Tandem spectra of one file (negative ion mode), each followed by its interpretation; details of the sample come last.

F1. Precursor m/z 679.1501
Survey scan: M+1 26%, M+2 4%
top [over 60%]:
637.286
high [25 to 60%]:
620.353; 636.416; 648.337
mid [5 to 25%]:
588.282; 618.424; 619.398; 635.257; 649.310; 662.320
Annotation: Ion formula C30H31O18-; adduct and structure open. A better scan would help confirm this. Some main peaks are unassigned, so the spectrum may be mixed. RT = 49.0 min CE 35.

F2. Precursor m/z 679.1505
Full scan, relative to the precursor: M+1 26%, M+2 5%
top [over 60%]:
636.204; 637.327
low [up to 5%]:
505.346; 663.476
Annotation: Ion formula probably C30H31O18-. A better scan would help confirm this. Some main peaks are unassigned, so the spectrum may be mixed. RT = 48.5 min CE 35.

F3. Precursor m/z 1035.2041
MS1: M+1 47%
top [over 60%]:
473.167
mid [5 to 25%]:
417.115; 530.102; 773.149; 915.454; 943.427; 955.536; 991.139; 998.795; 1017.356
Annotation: Ion formula probably C48H43O26-. RT = 49.9 min CE 35.
Fragment ions: 417.115: C28H17O4- | 473.167: C21H29O12- | 773.149: C42H29O15- | 991.139: C45H35O26- loss of C3H8

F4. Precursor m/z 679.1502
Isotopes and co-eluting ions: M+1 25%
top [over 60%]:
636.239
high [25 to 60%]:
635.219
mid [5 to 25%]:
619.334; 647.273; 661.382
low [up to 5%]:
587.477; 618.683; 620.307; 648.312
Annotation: Ion formula probably C30H31O18-. A better scan would help confirm this. Some main peaks are unassigned, so the spectrum may be mixed. RT = 48.9 min CE 35.

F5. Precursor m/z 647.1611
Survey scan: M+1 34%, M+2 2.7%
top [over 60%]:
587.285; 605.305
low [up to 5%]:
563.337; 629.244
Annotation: Ion formula C30H31O16-; adduct and structure open. A better scan would help confirm this. Some main peaks are unassigned, so the spectrum may be mixed. RT = 49.7 min CE 35.

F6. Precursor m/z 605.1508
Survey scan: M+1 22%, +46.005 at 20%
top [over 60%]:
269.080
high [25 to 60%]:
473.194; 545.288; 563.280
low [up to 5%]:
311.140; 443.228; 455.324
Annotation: Ion formula C28H29O15-; adduct and structure open. A better scan would help confirm this. Some main peaks are unassigned, so the spectrum may be mixed. RT = 49.2 min CE 35.

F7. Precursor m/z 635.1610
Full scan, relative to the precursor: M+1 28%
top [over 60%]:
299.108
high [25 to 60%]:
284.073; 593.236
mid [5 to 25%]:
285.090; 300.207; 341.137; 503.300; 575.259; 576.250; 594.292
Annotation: Ion formula probably C29H31O16-. A better scan would help confirm this. RT = 48.6 min CE 35.

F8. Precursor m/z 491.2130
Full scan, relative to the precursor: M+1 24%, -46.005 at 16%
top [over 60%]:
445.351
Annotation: Ion formula probably C22H35O12-. Some main peaks are unassigned, so the spectrum may be mixed. RT = 49.1 min CE 35.

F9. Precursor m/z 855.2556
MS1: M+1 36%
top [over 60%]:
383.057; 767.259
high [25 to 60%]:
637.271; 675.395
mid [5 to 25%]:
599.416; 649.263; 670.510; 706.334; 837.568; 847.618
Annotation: Ion formula probably C38H47O22-. RT = 48.6 min CE 35.

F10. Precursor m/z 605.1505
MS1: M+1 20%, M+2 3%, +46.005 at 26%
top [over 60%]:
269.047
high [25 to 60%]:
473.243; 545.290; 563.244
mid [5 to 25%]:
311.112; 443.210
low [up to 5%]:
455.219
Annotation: Ion formula probably C28H29O15-. A better scan would help confirm this. Some main peaks are unassigned, so the spectrum may be mixed. RT = 49.8 min CE 35.

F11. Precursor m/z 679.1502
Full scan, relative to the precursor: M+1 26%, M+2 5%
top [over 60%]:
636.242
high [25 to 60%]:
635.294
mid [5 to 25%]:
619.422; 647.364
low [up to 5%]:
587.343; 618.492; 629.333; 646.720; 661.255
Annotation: Ion formula probably C30H31O18-. A better scan would help confirm this. Some main peaks are unassigned, so the spectrum may be mixed. RT = 48.9 min CE 35.

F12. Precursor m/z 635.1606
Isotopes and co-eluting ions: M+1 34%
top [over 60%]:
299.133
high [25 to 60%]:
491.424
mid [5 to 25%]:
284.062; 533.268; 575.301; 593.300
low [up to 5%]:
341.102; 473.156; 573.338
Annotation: Ion formula probably C29H31O16-. A better scan would help confirm this. RT = 49.5 min CE 35.

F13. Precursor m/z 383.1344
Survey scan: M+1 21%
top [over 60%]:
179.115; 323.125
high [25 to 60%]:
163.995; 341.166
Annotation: Ion formula probably C18H23O9-. A better scan would help confirm this. Some main peaks are unassigned, so the spectrum may be mixed. RT = 49.1 min CE 35.

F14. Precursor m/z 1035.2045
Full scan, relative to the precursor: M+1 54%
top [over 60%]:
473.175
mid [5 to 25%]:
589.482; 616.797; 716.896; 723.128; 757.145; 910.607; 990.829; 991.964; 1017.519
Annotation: Ion formula probably C48H43O26-. RT = 49.9 min CE 35.
Fragment ions: 473.175: C32H25O4- | 723.128: C27H31O23-

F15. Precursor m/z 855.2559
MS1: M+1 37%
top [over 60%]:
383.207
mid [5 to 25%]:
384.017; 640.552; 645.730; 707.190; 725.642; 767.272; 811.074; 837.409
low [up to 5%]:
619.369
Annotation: Ion formula probably C38H47O22-. RT = 48.6 min CE 35.
Fragment ions: 383.207: C20H31O7-

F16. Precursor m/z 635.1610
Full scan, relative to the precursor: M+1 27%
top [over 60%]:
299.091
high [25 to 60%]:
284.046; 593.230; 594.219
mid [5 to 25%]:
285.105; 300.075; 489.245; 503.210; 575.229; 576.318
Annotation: Ion formula probably C29H31O16-. Some main peaks are unassigned, so the spectrum may be mixed. RT = 48.5 min CE 35.

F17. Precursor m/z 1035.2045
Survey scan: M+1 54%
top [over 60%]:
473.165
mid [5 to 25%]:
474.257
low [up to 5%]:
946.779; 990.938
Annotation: Ion formula probably C48H43O26-. RT = 49.9 min CE 35.
Fragment ions: 473.165: C21H29O12- | 474.257: C34H34O2-•

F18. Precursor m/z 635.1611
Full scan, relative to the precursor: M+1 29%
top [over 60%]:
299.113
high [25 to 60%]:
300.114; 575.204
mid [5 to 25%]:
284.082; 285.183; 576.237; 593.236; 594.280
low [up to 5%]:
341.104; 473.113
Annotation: Ion formula probably C29H31O16-. A better scan would help confirm this. RT = 49.1 min CE 35.

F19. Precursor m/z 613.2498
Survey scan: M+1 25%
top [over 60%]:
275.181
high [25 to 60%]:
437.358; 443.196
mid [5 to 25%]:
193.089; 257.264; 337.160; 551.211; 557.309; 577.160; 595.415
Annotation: Ion formula probably C29H41O14-. RT = 49.8 min CE 35.

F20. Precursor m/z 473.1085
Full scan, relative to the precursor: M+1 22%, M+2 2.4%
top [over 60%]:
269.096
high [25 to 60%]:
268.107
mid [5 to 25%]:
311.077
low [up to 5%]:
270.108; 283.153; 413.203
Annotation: No confident match or formula. RT = 49.9 min CE 35.

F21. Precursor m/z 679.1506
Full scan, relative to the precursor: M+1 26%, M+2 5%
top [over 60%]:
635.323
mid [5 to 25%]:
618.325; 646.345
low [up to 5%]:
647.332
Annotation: Ion formula probably C30H31O18-. A better scan would help confirm this. Some main peaks are unassigned, so the spectrum may be mixed. RT = 49.4 min CE 35.

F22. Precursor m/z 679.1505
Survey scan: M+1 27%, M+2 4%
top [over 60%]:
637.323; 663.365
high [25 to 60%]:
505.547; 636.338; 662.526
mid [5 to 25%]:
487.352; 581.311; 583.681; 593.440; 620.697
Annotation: Ion formula probably C30H31O18-. A better scan would help confirm this. Some main peaks are unassigned, so the spectrum may be mixed. RT = 48.4 min CE 35.

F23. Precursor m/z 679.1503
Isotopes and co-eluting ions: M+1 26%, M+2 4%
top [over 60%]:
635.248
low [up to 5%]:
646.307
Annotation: Ion formula probably C30H31O18-. A better scan would help confirm this. Some main peaks are unassigned, so the spectrum may be mixed. RT = 48.8 min CE 35.

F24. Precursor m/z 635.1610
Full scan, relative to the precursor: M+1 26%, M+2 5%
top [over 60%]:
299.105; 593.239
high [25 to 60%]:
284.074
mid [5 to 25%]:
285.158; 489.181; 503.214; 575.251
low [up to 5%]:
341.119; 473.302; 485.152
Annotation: Ion formula probably C29H31O16-. A better scan would help confirm this. RT = 48.4 min CE 35.

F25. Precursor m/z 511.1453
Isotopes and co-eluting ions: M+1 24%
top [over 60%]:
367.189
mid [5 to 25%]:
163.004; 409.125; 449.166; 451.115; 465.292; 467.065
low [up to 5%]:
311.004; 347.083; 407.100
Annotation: Ion formula probably C23H27O13-. A better scan would help confirm this. Some main peaks are unassigned, so the spectrum may be mixed. RT = 49.2 min CE 35.

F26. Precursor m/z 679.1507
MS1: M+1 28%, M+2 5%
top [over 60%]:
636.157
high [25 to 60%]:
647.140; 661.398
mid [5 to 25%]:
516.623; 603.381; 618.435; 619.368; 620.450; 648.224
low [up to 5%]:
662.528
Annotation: Ion formula probably C30H31O18-. A better scan would help confirm this. Some main peaks are unassigned, so the spectrum may be mixed. RT = 49.4 min CE 35.

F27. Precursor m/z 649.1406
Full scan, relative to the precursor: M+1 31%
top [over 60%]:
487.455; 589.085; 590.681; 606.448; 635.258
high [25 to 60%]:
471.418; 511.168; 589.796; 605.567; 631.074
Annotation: Ion formula probably C29H29O17-. Some main peaks are unassigned, so the spectrum may be mixed. RT = 49.0 min CE 35.

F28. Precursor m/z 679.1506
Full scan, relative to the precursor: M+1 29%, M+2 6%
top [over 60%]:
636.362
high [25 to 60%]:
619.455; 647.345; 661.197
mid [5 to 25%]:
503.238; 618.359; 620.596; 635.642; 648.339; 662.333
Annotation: Ion formula probably C30H31O18-. A better scan would help confirm this. Some main peaks are unassigned, so the spectrum may be mixed. RT = 49.5 min CE 35.

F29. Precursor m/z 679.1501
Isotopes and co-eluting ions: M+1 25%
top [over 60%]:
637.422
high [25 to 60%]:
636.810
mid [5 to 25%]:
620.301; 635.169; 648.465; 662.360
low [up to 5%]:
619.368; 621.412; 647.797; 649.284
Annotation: Ion formula C30H31O18-; adduct and structure open. A better scan would help confirm this. Some main peaks are unassigned, so the spectrum may be mixed. RT = 49.0 min CE 35.

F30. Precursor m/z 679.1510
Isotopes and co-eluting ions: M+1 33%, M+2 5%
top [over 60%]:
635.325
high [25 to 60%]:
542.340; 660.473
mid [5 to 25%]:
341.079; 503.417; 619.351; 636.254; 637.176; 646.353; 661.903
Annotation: Ion formula probably C30H31O18-. A better scan would help confirm this. Some main peaks are unassigned, so the spectrum may be mixed. RT = 49.9 min CE 35.

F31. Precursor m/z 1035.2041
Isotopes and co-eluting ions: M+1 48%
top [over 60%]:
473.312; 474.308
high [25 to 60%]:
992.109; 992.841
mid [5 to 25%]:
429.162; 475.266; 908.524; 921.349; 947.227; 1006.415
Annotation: Ion formula probably C48H43O26-. Some main peaks are unassigned, so the spectrum may be mixed. RT = 50.0 min CE 35.

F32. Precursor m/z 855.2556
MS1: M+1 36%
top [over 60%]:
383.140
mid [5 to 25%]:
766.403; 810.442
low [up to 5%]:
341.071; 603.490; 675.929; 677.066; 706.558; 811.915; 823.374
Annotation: Ion formula probably C38H47O22-. Some main peaks are unassigned, so the spectrum may be mixed. RT = 48.6 min CE 35.

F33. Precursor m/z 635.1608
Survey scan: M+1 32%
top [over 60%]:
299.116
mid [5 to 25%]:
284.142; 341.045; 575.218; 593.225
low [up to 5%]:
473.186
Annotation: Ion formula probably C29H31O16-. A better scan would help confirm this. RT = 49.0 min CE 35.

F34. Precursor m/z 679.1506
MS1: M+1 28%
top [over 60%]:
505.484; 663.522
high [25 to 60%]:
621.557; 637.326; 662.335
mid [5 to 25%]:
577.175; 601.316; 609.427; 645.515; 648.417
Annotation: Ion formula probably C30H31O18-. Some main peaks are unassigned, so the spectrum may be mixed. RT = 49.6 min CE 35.

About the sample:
Listed for the study as a whole: Petroselinum crispum, blank sample
Mass spectrometer: LTQ-FT (Thermo Fisher Scientific)
Run details: treatment: cultivation shelf grown; organism: Petroselinum crispum; cultivar: Paramount
Data set: LC-MS analysis of parsley
